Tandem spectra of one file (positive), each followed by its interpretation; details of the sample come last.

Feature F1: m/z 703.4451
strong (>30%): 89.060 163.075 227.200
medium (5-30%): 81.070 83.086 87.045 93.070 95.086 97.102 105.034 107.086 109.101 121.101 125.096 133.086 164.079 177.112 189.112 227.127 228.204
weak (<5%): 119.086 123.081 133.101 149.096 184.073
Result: Small ions: 133.086 C6H13O3+, 109.101 C8H13+, 107.086 C8H11+, 97.102 C7H13+, 95.086 C7H11+, 93.070 C7H9+, 89.060 C4H9O2+, 87.045 C4H7O2+, 83.086 C6H11+, 81.070 C6H9+. Often a marker: 133.086 (polyethylene glycol unit), 89.060 (polyethylene glycol unit); isomers are possible. tR 5.4 min.

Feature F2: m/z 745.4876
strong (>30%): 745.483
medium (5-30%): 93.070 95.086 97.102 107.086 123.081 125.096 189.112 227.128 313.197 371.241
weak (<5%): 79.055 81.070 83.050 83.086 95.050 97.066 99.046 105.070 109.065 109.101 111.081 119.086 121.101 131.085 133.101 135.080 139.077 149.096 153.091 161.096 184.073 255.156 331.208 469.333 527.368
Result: Small ions: 133.101 C10H13+, 131.085 C10H11+, 119.086 C9H11+, 111.081 C7H11O+, 109.101 C8H13+, 109.065 C7H9O+, 107.086 C8H11+, 105.070 C8H9+, 97.102 C7H13+, 95.086 C7H11+, 95.050 C6H7O+, 93.070 C7H9+, 83.086 C6H11+, 83.050 C5H7O+, 81.070 C6H9+, 79.055 C6H7+. tR 4.8 min.

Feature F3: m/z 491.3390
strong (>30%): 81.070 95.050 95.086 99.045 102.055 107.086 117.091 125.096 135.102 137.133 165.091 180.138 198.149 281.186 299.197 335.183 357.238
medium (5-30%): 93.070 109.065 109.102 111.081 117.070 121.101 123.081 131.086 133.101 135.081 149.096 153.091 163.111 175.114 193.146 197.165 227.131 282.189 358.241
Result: Small ions: 149.096 C10H13O+, 137.133 C10H17+, 135.102 C6H15O3+, 133.101 C10H13+, 131.086 C10H11+, 117.091 C6H13O2+, 117.070 C9H9+, 111.081 C7H11O+, 109.102 C8H13+, 109.065 C7H9O+, 107.086 C8H11+, 102.055 C4H8NO2+, 99.045 C5H7O2+, 95.086 C7H11+, 95.050 C6H7O+, 93.070 C7H9+, 81.070 C6H9+. tR 3.9 min.

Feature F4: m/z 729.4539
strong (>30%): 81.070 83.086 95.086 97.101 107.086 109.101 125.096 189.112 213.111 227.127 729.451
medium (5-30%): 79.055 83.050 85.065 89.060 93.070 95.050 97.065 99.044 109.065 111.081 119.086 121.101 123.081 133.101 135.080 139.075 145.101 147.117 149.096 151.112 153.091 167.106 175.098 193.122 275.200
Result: Tentative formulas, best first: C35H70O13P+ (score 0.24, explains 100%); C37H65N2O12+ (score 0.12, explains 100%); C40H66NaO10+ (score 0.10, explains 100%). Small ions: 149.096 C10H13O+, 147.117 C11H15+, 145.101 C11H13+, 133.101 C10H13+, 119.086 C9H11+, 111.081 C7H11O+, 109.101 C8H13+, 109.065 C7H9O+, 107.086 C8H11+, 99.044 C5H7O2+, 97.101 C7H13+, 97.065 C6H9O+, 95.086 C7H11+, 95.050 C6H7O+, 93.070 C7H9+, 89.060 C4H9O2+, 85.065 C5H9O+, 83.086 C6H11+, 83.050 C5H7O+, 81.070 C6H9+, 79.055 C6H7+. Often a marker: 89.060 (polyethylene glycol unit); isomers are possible. tR 5.1 min.

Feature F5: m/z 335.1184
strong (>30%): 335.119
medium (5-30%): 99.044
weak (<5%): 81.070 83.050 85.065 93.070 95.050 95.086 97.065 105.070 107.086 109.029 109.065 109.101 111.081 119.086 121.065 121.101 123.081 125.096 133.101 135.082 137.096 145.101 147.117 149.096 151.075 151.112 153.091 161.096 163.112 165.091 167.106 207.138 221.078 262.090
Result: Small ions: 145.101 C11H13+, 133.101 C10H13+, 121.065 C8H9O+, 119.086 C9H11+, 111.081 C7H11O+, 109.101 C8H13+, 109.065 C7H9O+, 109.029 C6H5O2+, 107.086 C8H11+, 105.070 C8H9+, 99.044 C5H7O2+, 97.065 C6H9O+, 95.086 C7H11+, 95.050 C6H7O+, 93.070 C7H9+, 85.065 C5H9O+, 83.050 C5H7O+, 81.070 C6H9+. tR 3.1 min.

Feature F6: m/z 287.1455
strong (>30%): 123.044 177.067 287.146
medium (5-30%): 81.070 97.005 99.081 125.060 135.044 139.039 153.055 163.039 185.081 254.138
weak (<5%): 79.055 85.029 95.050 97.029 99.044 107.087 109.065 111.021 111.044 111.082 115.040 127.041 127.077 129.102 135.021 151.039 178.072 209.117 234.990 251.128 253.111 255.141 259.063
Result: Small ions: 109.065 C7H9O+, 99.081 C6H11O+, 95.050 C6H7O+, 85.029 C4H5O2+, 81.070 C6H9+. tR 1.8 min.

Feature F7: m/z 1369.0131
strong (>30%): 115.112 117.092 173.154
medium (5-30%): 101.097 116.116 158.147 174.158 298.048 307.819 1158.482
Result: Small ions: 117.092 C6H13O2+, 115.112 C7H15O+. tR 7.2 min.

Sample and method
Listed for the study as a whole: Homo sapiens, environmental samples
Acquired on: Orbitrap (Q-Exactive)
Study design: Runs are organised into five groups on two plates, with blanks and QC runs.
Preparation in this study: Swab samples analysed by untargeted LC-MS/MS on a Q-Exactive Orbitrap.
Material: swab
